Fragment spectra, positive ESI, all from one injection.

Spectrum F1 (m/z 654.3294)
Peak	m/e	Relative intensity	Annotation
1	637.304	10000	C33H51O8P2+ (NH3 lost)
2	581.242	3445	C29H43O8P2+ (C4H11N lost)
3	654.329	1956	C33H54NO8P2+ precursor
4	531.272	1854
5	553.255	1188
6	589.324	989
7	525.179	737	C25H35O8P2+ (C8H19N lost)
8	576.328	544
9	597.447	453
10	597.308	404	C31H51O7P2+ (C2H3NO lost)
11	393.085	220
12	337.023	201
Assignment: [M+NH4]+ of C33H50O8P2; best candidate, uncertain: CC(C)(C)c1ccc(OP2(=O)OCC3(CO2)COP(=O)(Oc2ccc(C(C)(C)C)cc2C(C)(C)C)OC3)c(C(C)(C)C)c1. Estimated probability 0.60. Elutes at 3.0 min.
Candidates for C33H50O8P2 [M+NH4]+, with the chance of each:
  60% CC(C)(C)c1ccc(OP2(=O)OCC3(CO2)COP(=O)(Oc2ccc(C(C)(C)C)cc2C(C)(C)C)OC3)c(C(C)(C)C)c1
  40% not listed

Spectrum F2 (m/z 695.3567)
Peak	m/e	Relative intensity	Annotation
1	664.453	10000
2	637.302	4849	C33H51O8P2+ (C2H6N2 lost)
3	184.073	3481
4	581.240	1964	C29H43O8P2+ (C6H14N2 lost)
5	695.355	1725	C35H57N2O8P2+ precursor
6	654.328	756	C33H54NO8P2+ (C2H3N lost)
7	525.181	584	C25H35O8P2+ (C10H22N2 lost)
8	531.272	492
9	59.063	455
10	553.256	346
11	589.326	287
Assignment: Best ion formula, uncertain: C35H57N2O8P2+. Another ion of the same compound would help confirm this. Estimated probability 0.75. Elutes at 3.0 min.

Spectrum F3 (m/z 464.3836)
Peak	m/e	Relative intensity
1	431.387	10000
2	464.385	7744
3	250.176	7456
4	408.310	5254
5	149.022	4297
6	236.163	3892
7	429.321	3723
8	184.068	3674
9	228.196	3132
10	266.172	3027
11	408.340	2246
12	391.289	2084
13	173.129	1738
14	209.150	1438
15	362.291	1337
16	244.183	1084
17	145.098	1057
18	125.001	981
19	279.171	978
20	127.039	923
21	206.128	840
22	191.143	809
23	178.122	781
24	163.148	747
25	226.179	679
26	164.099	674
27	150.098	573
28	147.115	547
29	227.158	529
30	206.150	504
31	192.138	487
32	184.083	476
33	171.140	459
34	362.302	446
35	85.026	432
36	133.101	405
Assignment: Small ions: 163.148 C12H19+, 127.039 C6H7O3+. Elutes at 3.1 min.

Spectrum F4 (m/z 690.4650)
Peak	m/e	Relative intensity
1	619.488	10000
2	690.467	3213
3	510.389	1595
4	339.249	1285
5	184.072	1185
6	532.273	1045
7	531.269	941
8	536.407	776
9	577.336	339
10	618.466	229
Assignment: Tentative formulas, best first: C36H65N3NaO8+ (84% of fragment height). Elutes at 3.1 min.

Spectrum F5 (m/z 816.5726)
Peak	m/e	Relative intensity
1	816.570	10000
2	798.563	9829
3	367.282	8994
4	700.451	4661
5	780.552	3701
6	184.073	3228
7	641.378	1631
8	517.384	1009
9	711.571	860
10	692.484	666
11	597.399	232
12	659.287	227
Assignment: Mass differences fit H2O to 798.563, 2 H2O to 780.552. Elutes at 3.2 min.

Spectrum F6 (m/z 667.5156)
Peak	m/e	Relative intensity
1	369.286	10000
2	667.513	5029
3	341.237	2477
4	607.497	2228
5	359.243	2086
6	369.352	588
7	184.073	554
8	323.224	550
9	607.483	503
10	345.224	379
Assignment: Mass differences fit C2H4O2 to 607.497. Tentative formulas, best first: C38H72N2O5P+ (95% of fragment height). Elutes at 3.2 min.

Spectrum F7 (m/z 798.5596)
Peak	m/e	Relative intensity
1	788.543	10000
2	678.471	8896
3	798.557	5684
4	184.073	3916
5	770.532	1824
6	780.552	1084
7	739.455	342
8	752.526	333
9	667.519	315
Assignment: Mass differences fit H2O to 780.552, C2H4 to 770.532. Elutes at 3.2 min.

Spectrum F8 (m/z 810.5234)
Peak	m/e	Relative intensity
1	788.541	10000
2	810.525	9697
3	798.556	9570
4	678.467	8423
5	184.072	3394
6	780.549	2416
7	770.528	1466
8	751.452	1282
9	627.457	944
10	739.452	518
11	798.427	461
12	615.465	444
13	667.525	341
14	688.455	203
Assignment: Best ion formula, uncertain: C42H78NNaO10P+. Another ion of the same compound would help confirm this. Elutes at 3.2 min.

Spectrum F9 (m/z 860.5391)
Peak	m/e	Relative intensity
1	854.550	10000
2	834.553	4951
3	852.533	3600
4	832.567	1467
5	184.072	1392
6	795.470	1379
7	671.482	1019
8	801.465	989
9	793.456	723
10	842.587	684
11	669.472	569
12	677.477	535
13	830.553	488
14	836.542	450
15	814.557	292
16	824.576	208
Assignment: Best ion formula, uncertain: C46H80NNaO10P+. Another ion of the same compound would help confirm this. Much of the strong signal is not assigned to this ion. Elutes at 3.2 min.

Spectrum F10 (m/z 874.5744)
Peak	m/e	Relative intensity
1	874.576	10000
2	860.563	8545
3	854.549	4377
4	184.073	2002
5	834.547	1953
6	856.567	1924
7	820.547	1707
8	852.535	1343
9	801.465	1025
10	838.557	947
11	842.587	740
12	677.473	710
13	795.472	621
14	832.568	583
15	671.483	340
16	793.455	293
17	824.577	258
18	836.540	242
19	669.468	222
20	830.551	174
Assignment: Mass differences fit H2O to 856.567, 2 H2O to 838.557, 3 H2O to 820.547. Elutes at 3.2 min.

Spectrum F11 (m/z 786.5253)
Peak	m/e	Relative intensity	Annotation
1	786.526	10000	C42H77NO10P+ precursor
2	602.354	6724	C31H55O9P+•
3	184.073	3467
4	625.431	3379
5	638.428	3159
6	602.485	1931
7	768.507	1136
8	638.311	995
9	593.346	779	C29H54O10P+ (C13H23N lost)
10	582.237	586
11	384.189	426
12	638.481	418
13	219.174	392	C15H23O+
14	367.347	338
15	602.432	325
16	525.189	202
17	125.008	185
18	166.023	185
19	625.472	166
20	591.534	161
Assignment: Likely the lipid PC 34:4;O2 (C42H76NO10P, [M+H]+). Estimated probability 0.76. Elutes at 3.2 min.

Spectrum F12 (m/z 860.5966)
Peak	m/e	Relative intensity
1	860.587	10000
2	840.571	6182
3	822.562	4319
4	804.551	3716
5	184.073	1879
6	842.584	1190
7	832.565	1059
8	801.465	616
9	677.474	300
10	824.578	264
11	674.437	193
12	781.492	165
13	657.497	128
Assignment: Mass differences fit H2O to 842.584, C2H4 to 832.565. Elutes at 3.4 min.

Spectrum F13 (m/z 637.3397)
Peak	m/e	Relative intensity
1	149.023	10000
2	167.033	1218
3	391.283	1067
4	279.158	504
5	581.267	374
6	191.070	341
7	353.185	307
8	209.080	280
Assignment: Tentative formulas, best first: C34H55O7P2+ (87% of fragment height). Elutes at 3.4 min.

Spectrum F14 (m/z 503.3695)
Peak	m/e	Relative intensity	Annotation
1	503.369	10000	C29H52NaO5+ precursor
2	463.374	1730
3	445.367	1587
4	478.388	1089
5	177.090	391	C11H13O2+
6	485.367	377
7	478.320	272
8	417.377	261
9	403.355	247
10	427.358	202	C29H47O2+ (H5NaO3 lost)
11	443.310	185	C26H44NaO4+ (C3H8O lost)
12	485.349	172
13	460.411	157
14	184.074	126
15	399.360	123
16	341.238	107
17	435.380	107
18	385.348	104
19	383.287	104
20	478.433	102
21	359.245	98
22	463.417	97
23	193.084	83	C9H14NaO3+
24	179.071	69
25	501.790	60
26	464.313	57
27	277.210	55
28	401.231	53
29	381.291	52
30	165.052	51
Assignment: Best ion formula, uncertain: C29H52NaO5+. Estimated probability 0.57. Elutes at 3.5 min.

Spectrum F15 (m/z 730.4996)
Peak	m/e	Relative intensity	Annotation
1	730.497	10000	C39H73NO9P+ precursor
2	413.266	8574	C19H42O7P+
3	702.518	5698
4	391.282	3992	C24H39O4+
5	613.482	3438
6	184.073	2754
7	436.339	2163
8	177.091	2115	C11H13O2+
9	149.024	1810	C8H5O3+
10	167.032	915
11	279.159	861	C16H23O4+
12	702.458	739
13	301.144	539	C18H21O4+
14	191.069	526
15	553.262	493
16	209.081	476	C11H13O4+
17	702.578	417
18	133.064	227
19	310.309	208
20	661.307	202
21	613.417	195
22	613.436	195
23	595.478	192
24	578.494	189
Assignment: Tentatively the lipid PS 33:1 (C39H74NO10P, [M+H-H2O]+). Estimated probability 0.58. Elutes at 3.6 min.

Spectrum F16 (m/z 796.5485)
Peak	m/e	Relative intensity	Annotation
1	796.548	10000	C44H79NO9P+ precursor
2	778.537	6270	C44H77NO8P+ (H2O lost)
3	184.073	4890
4	730.500	4182	C39H73NO9P+ (C5H6 lost)
5	413.267	2003
6	702.509	1147	C38H73NO8P+ (C6H6O lost)
7	613.482	1074
8	391.284	846	C24H39O4+
9	436.342	661	C26H46NO4+
10	177.091	345	C11H13O2+
11	279.160	234
12	737.495	229
13	595.461	137
14	149.023	130
Assignment: Ion C44H79NO9P+, likely [M+H]+ of C44H78NO9P; structure open. Class: Glycerophospholipids. Estimated probability 0.80. Elutes at 3.6 min.

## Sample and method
Organism: Homo sapiens
This injection: material: plasma
Project: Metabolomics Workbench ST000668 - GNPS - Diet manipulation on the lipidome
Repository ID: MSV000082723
